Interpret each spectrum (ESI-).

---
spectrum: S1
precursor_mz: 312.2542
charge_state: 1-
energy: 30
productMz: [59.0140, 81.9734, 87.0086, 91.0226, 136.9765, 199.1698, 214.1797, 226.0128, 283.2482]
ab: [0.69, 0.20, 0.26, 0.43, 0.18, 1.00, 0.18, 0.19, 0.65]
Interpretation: Ion formula probably C18H34NO3-. A better scan would help confirm this. RT 217 s.
Peaks: 59.0140: C2H3O2- | 87.0086: C3H3O3- | 199.1698: C12H23O2- (C6H11NO lost)

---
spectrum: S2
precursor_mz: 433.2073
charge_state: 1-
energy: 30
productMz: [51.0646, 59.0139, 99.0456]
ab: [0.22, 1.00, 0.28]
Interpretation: Ion formula probably C20H33O10-. RT 217 s.
Peaks: 59.0139: C2H3O2- | 99.0456: C5H7O2-

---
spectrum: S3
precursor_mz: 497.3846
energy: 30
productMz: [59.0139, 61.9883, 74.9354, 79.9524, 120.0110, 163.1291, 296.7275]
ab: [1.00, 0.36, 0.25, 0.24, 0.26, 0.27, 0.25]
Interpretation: Ion formula probably C29H53O6-. Another ion of the same compound would help confirm this. The spectrum may be mixed. RT 217 s.

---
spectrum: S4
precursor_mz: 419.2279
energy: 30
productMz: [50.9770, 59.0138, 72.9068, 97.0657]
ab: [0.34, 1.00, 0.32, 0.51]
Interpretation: Ion formula probably C20H35O9-. A better scan would help confirm this. The spectrum may be mixed. RT 217 s.
Peaks: 59.0138: C2H3O2- | 97.0657: C6H9O-

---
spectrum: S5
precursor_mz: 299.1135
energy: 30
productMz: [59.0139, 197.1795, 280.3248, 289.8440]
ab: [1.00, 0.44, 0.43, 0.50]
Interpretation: Ion formula probably C14H19O7-. The spectrum may be mixed. RT 217 s.

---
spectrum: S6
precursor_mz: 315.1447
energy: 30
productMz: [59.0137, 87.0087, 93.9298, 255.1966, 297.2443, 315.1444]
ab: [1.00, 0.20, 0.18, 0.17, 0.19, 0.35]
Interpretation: Ion formula probably C15H23O7-. A better scan would help confirm this. RT 217 s.
Peaks: 59.0137: C2H3O2- | 87.0087: C3H3O3- | 315.1444: C15H23O7- (precursor)

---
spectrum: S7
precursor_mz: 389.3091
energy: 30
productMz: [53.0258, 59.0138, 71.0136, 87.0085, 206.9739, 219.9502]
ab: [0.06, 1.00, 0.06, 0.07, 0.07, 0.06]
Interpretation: Composition C21H42NO5-; not identified further. What was isolated is the M+1 isotope of that ion. The spectrum may be mixed. RT 218 s.

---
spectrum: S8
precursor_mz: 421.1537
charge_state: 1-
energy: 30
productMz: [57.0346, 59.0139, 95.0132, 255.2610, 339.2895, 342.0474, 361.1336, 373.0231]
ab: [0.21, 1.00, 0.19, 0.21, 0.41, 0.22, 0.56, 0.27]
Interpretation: Losses from the precursor: C2H4O2 to 361.1336. Formula: undetermined. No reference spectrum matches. RT 218 s.

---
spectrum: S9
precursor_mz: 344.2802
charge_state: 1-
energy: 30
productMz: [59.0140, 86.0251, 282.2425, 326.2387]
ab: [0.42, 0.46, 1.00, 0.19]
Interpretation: Composition C19H38NO4-; not identified further. RT 218 s.

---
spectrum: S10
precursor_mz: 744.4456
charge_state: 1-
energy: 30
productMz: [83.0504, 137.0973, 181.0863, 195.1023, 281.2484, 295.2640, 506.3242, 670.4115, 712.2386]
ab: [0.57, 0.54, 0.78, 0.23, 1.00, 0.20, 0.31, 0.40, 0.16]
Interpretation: Ion formula probably C38H67NO11P-. RT 219 s.
Peaks: 83.0504: C5H7O- | 137.0973: C9H13O- | 181.0863: C10H13O3- | 195.1023: C11H15O3- | 281.2484: C18H33O2- | 295.2640: C19H35O2- | 506.3242: C25H49NO7P-

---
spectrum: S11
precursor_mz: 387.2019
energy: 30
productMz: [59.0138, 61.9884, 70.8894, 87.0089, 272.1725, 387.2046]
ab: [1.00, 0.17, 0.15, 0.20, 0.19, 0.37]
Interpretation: Ion formula probably C19H31O8-. The spectrum may be mixed. RT 219 s.
Peaks: 59.0138: C2H3O2- | 87.0089: C3H3O3- | 387.2046: C19H31O8- (precursor)

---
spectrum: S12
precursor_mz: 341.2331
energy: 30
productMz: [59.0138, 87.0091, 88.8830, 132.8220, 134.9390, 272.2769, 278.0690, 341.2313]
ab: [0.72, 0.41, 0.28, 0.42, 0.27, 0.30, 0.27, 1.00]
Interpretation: Ion formula probably C19H33O5-. The spectrum may be mixed. RT 219 s.

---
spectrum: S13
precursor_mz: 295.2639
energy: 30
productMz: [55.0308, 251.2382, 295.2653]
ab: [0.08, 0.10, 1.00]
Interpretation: Ion formula probably C19H35O2-. A better scan would help confirm this. RT 219 s.
Peaks: 251.2382: C17H31O- (C2H4O lost) | 295.2653: C19H35O2- (precursor)

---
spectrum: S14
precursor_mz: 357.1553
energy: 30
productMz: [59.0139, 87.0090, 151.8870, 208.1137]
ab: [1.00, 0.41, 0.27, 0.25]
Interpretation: Ion formula probably C17H25O8-. The spectrum may be mixed. RT 219 s.
Peaks: 59.0139: C2H3O2- | 87.0090: C3H3O3-

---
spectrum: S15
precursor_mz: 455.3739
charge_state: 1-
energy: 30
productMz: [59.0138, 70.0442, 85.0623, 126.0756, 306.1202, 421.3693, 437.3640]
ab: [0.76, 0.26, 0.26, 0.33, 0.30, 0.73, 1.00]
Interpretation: Composition C27H51O5-; not identified further. RT 219 s.

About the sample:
Instrument: Thermo Orbitrap ID-X Tribrid
Preparation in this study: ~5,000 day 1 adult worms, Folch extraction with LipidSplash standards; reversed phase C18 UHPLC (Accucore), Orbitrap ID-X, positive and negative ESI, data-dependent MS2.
Method: negative mode lipidomics, C18
Run type: pooled QC
Sample: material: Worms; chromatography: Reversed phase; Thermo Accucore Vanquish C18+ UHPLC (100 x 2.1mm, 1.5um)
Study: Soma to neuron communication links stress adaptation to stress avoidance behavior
